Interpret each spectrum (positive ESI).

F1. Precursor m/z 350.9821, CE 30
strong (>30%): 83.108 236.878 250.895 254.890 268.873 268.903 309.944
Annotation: Reads as inorganic or metal-containing ion. Retention 8.4 min.

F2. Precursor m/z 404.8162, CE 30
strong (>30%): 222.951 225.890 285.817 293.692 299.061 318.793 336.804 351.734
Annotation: Reads as inorganic or metal-containing ion. Retention 7.5 min.

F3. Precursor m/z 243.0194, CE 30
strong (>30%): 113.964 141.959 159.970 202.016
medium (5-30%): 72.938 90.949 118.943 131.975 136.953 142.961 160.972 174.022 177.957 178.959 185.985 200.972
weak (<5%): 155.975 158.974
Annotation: Reads as inorganic or metal-containing ion. Retention 7.8 min.

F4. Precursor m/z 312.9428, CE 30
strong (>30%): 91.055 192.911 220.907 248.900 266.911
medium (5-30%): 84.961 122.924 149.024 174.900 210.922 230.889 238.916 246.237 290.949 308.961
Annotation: Reads as inorganic or metal-containing ion. Retention 7.4 min.

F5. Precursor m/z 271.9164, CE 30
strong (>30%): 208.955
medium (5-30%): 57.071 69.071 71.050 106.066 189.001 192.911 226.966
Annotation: No annotation. Retention 7.7 min.

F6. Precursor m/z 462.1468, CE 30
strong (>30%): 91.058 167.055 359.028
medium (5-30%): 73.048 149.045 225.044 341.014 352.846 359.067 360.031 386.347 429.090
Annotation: Reads as siloxane background ion. Retention 7.7 min.

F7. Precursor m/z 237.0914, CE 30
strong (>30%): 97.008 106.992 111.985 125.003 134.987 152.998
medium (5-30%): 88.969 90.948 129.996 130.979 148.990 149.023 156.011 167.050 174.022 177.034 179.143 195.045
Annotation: No confident match or formula. The spectrum may be mixed. Retention 8.0 min.

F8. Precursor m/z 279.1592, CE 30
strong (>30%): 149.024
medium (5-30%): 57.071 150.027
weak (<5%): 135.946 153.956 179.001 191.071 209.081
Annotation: [M+H]+ of C16H22O4; a weak lead is Dibutyl phthalate, CCCCOC(=O)c1ccccc1C(=O)OCCCC or something close to it. Class: Benzene and substituted derivatives. Retention 7.7 min.
Ranked candidates for C16H22O4 [M+H]+: Dibutyl phthalate, CCCCOC(=O)c1ccccc1C(=O)OCCCC (0.55); Diisobutyl phthalate, CC(C)COC(=O)c1ccccc1C(=O)OCC(C)C (0.11); not listed (0.34)
Peak assignments: 209.081 C11H13O4+ (loss of C5H10); 149.024 C8H5O3+; 57.071 C4H9+

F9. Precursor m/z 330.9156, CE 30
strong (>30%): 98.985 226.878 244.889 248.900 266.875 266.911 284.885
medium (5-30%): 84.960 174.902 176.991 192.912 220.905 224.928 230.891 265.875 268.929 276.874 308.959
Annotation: Reads as inorganic or metal-containing ion. The spectrum may be mixed. Retention 7.5 min.

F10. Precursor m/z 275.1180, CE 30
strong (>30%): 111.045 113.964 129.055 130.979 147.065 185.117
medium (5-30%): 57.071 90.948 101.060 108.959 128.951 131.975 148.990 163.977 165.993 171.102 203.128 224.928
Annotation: Probably not a sample metabolite as such: iron adduct ion, FeC11H25NO3+. Retention 7.3 min.

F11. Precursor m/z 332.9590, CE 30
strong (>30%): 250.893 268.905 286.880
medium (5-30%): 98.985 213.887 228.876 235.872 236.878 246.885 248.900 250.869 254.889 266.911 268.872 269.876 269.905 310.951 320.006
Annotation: Reads as inorganic or metal-containing ion. Retention 7.9 min.

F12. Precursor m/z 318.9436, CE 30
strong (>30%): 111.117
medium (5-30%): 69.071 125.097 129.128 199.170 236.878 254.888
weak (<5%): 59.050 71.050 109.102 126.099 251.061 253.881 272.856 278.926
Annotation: Unknown. The spectrum may be mixed. Retention 8.4 min.

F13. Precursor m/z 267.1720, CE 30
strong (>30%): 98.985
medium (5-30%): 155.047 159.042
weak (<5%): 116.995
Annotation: [M+H]+ of C12H27O4P, probably Tributyl phosphate, CCCCOP(=O)(OCCCC)OCCCC. Class: Organic phosphoric acids and derivatives. Retention 7.2 min.
Ranked candidates for C12H27O4P [M+H]+: Tributyl phosphate, CCCCOP(=O)(OCCCC)OCCCC (0.82); Triisobutyl phosphate, CC(C)COP(=O)(OCC(C)C)OCC(C)C (0.04); not listed (0.14)
Peak assignments: 155.047 C4H12O4P+; 98.985 H4O4P+

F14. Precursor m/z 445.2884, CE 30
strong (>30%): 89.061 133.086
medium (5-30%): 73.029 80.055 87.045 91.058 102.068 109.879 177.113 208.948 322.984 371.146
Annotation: Unassigned. Retention 7.7 min.

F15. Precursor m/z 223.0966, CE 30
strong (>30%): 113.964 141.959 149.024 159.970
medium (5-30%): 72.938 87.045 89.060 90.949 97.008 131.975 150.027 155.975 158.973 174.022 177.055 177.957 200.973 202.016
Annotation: Best ion formula, uncertain: C12H15O4+. This spectrum alone may not be enough to confirm it. Much of the strong signal is not assigned to this ion. Retention 8.3 min.

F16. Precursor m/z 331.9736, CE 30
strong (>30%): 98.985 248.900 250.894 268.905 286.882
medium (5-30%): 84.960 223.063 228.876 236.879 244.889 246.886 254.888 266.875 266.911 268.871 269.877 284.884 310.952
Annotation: Reads as inorganic or metal-containing ion. Retention 8.3 min.

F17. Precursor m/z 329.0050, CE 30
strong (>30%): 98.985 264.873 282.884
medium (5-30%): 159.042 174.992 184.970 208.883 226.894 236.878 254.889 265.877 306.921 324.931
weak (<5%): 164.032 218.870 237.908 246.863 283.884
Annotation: Reads as inorganic or metal-containing ion. Retention 8.0 min.

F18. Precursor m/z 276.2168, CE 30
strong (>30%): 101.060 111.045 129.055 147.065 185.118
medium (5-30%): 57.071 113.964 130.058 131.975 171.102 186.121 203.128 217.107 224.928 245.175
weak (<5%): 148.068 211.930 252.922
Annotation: [M+NH4]+ of C14H26O4, probably dibutyladipate, CCCCOC(=O)CCCCC(=O)OCCCC. Class: Fatty Acyls. Retention 7.3 min.
Ranked candidates for C14H26O4 [M+NH4]+: dibutyladipate, CCCCOC(=O)CCCCC(=O)OCCCC (0.85); Diisobutyl adipate, CC(C)COC(=O)CCCCC(=O)OCC(C)C (0.03); not listed (0.12)
Peak assignments: 245.175 C13H25O4+ (loss of CH5N); 203.128 C10H19O4+ (loss of C4H11N); 147.065 C6H11O4+; 129.055 C6H9O3+; 111.045 C6H7O2+; 101.060 C5H9O2+; 57.071 C4H9+

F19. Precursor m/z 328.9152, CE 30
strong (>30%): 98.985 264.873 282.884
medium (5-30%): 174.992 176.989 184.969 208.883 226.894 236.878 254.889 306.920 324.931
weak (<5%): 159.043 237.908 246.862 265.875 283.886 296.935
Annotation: Reads as inorganic or metal-containing ion. The spectrum may be mixed. Retention 7.9 min.

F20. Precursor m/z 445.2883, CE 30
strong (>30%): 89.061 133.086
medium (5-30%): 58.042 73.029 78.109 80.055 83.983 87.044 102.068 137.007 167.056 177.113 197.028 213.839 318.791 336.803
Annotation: No confident match or formula. The spectrum may be mixed. Retention 8.5 min.

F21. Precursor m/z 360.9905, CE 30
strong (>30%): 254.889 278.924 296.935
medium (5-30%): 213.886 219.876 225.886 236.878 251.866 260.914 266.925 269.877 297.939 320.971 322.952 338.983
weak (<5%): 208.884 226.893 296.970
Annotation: Reads as inorganic or metal-containing ion. Retention 8.4 min.

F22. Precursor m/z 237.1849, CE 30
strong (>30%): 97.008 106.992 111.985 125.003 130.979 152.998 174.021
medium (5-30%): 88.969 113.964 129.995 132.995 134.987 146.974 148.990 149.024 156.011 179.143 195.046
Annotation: Best ion formula, uncertain: C15H25O2+. This spectrum alone may not be enough to confirm it. Much of the strong signal is not assigned to this ion. The spectrum may be mixed. Retention 7.8 min.

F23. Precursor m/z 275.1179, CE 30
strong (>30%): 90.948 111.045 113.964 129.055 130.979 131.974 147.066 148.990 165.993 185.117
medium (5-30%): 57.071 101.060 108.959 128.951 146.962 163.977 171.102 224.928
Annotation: Probably not a sample metabolite as such: iron adduct ion, FeC11H25NO3+. Retention 8.4 min.

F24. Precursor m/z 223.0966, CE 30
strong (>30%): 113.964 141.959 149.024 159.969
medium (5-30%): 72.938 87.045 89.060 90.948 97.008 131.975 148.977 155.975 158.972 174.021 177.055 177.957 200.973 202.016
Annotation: The ion is C12H15O4+. Much of the strong signal is not assigned to this ion. Retention 7.9 min.

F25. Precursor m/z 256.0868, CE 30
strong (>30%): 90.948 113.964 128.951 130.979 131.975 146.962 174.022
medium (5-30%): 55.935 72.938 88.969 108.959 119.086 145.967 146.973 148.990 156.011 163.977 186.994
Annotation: Probably not a sample metabolite as such: iron adduct ion, FeC10H20N2O2+. Retention 8.5 min.

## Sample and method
Organism listed for the study: Reticulitermes speratus
Mass spectrometer: Q Exactive
Run details: isolate: KF_MT548; organism: Reticulitermes speratus; tissue: King food
